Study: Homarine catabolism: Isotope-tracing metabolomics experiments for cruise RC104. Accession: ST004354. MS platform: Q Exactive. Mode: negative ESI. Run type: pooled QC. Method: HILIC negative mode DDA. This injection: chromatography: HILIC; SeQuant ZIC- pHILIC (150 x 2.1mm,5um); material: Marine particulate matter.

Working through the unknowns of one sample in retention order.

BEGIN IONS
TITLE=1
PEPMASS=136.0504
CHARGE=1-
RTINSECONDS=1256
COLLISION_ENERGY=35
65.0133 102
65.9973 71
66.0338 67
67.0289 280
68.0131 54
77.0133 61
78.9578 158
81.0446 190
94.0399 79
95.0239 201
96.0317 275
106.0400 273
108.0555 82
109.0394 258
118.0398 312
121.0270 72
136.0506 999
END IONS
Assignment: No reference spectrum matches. Formula: undetermined. Mass differences fit H2O to 118.0398, HCN to 109.0394, CO to 108.0555, CH2O to 106.0400.

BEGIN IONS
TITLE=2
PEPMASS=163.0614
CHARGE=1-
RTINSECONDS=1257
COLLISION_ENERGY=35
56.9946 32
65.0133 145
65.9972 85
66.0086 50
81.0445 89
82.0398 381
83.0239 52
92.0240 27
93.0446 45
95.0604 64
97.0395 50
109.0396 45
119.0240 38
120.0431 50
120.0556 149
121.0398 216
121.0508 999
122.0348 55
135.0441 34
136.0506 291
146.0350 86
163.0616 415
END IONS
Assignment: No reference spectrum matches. Formula: undetermined. Mass differences fit HCN to 136.0506, C2H2O to 121.0508, HNCO to 120.0556. Low-mass fragments fit 121.0508 C4H9O4-.

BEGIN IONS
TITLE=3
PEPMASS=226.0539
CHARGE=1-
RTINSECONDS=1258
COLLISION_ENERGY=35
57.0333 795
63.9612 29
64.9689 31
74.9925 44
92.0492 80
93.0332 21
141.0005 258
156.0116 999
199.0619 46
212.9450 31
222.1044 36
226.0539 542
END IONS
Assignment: Best ion formula, uncertain: C10H12NO3S-. The call may need more than this one scan.

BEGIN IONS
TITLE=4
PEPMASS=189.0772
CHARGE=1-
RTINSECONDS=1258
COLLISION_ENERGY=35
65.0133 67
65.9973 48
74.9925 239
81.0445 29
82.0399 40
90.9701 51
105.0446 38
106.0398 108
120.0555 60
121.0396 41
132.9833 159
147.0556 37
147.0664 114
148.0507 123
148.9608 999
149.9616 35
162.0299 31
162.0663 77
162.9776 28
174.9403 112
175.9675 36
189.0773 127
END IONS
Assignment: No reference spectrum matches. Formula: undetermined. Mass differences fit C2H2O to 147.0664. Low-mass fragments fit 147.0664 C6H11O4-.

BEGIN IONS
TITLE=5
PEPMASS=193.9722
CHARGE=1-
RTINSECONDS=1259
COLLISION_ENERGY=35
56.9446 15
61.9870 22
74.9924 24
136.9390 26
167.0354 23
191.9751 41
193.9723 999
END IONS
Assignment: Likely inorganic or metal-containing ion.

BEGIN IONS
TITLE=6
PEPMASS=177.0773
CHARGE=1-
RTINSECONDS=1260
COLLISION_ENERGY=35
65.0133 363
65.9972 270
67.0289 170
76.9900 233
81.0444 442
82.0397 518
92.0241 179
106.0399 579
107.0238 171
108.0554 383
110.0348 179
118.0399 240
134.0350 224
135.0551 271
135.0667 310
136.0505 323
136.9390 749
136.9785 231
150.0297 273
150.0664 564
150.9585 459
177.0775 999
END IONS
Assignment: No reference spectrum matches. Formula: undetermined. Mass differences fit HCN to 150.0664, C2H2O to 135.0667. Low-mass fragments fit 135.0667 C5H11O4-.

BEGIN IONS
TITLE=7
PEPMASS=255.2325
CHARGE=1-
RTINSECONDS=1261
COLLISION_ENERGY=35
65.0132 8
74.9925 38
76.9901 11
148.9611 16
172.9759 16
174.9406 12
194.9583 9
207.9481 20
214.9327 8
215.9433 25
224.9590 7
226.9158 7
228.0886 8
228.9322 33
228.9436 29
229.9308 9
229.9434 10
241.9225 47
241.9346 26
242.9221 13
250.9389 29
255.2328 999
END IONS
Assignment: The ion is C16H31O2-.

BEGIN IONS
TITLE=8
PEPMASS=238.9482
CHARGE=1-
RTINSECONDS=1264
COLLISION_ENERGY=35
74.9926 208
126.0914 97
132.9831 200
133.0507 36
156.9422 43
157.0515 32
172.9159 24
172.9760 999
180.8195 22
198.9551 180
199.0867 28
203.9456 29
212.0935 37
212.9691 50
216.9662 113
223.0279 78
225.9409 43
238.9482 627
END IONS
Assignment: Likely inorganic or metal-containing ion.

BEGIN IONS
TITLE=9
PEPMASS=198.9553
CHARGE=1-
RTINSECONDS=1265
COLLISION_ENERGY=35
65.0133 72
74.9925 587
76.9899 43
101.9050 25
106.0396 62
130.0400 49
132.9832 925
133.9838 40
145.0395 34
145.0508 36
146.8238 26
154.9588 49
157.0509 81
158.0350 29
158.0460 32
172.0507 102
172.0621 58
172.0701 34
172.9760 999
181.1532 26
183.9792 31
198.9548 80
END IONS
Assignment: Likely inorganic or metal-containing ion. This scan alone may not settle the call.

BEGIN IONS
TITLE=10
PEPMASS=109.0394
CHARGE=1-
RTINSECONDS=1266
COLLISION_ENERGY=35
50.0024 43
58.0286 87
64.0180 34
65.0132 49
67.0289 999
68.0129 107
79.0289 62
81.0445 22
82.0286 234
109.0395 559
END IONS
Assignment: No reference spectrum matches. Formula: undetermined. Mass differences fit HCN to 82.0286, C2H2O to 67.0289.

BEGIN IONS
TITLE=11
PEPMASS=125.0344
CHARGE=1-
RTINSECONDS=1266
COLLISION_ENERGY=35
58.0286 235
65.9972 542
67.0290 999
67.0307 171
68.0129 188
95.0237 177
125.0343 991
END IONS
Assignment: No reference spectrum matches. Formula: undetermined. Mass differences fit CH2O to 95.0237. Low-mass fragments fit 67.0307 C3H3N2-.

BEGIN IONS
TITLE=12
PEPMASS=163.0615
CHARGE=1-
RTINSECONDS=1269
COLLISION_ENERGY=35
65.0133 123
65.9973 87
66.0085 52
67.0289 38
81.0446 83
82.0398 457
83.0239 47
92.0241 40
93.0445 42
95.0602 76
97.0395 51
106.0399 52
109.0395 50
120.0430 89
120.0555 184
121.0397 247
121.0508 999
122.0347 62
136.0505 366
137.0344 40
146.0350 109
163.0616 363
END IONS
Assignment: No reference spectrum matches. Formula: undetermined. Mass differences fit NH3 to 146.0350, HCN to 136.0505, C2H2O to 121.0508, HNCO to 120.0555. Low-mass fragments fit 121.0508 C4H9O4-.

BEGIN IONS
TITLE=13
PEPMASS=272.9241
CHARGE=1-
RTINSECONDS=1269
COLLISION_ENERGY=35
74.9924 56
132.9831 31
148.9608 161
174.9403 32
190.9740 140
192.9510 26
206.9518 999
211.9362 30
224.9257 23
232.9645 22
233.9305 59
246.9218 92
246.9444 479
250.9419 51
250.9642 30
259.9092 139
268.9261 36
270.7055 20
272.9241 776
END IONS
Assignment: Likely inorganic or metal-containing ion.

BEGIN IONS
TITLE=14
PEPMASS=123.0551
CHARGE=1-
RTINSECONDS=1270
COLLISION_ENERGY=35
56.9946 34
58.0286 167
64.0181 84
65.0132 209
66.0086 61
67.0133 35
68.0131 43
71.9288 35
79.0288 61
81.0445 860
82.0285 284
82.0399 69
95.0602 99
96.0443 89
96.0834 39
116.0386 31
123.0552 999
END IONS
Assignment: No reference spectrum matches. Formula: undetermined. Mass differences fit HCN to 96.0443, CO to 95.0602, C2H2O to 81.0445.

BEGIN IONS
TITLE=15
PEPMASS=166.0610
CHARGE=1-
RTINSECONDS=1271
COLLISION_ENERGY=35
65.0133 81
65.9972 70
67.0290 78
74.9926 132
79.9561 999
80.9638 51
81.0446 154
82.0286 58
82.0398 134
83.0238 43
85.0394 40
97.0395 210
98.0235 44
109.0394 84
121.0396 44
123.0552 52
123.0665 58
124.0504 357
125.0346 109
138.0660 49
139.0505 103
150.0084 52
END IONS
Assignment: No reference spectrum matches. Formula: undetermined. Mass differences fit HCN to 139.0505, C2H2O to 124.0504.

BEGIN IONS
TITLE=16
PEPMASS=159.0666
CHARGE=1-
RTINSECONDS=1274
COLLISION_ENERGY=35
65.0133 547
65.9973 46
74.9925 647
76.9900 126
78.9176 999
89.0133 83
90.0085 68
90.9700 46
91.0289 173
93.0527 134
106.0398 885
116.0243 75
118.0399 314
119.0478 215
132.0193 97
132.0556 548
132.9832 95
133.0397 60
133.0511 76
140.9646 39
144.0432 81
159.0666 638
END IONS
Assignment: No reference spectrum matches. Formula: undetermined. Mass differences fit HCN to 132.0556. Low-mass fragments fit 133.0511 C5H9O4-.

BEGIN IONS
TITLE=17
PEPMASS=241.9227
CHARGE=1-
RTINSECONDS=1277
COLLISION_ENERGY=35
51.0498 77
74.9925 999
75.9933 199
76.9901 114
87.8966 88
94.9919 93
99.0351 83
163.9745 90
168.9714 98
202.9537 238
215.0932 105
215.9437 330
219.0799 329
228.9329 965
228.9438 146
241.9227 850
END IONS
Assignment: Likely inorganic or metal-containing ion.

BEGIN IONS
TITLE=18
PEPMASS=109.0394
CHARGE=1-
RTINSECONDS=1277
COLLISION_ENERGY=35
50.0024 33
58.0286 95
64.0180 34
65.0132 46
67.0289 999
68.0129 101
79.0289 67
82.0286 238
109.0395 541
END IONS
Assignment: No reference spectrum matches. Formula: undetermined. Mass differences fit HCN to 82.0286, C2H2O to 67.0289.

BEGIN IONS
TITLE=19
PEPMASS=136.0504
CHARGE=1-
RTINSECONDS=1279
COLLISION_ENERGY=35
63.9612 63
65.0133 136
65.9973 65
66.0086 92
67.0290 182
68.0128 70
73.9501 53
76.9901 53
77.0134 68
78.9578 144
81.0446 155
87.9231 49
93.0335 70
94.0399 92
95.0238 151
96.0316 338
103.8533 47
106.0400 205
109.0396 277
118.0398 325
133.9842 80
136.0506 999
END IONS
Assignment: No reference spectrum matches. Formula: undetermined. Mass differences fit H2O to 118.0398, HCN to 109.0396, CH2O to 106.0400, C2H2O to 94.0399.

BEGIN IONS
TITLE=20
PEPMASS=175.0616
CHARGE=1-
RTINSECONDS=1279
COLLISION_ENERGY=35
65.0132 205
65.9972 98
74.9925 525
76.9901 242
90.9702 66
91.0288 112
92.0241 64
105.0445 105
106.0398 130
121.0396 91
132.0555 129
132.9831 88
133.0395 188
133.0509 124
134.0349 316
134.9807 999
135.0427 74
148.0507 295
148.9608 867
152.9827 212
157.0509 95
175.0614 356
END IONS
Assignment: Best ion formula, uncertain: C7H11O5-. Much of the strong signal is not assigned to this ion.

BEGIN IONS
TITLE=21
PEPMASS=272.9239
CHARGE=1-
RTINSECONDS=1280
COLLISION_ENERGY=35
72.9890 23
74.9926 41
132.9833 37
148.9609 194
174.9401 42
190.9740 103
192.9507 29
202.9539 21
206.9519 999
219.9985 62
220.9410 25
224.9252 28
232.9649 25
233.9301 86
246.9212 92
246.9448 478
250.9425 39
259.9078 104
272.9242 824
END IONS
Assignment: Likely inorganic or metal-containing ion.

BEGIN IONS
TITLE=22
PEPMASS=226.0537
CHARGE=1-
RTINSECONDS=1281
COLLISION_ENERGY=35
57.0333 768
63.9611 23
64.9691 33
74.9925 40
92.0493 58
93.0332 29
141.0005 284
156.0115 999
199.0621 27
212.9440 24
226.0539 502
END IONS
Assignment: Best ion formula, uncertain: C10H12NO3S-. The call may need more than this one scan.
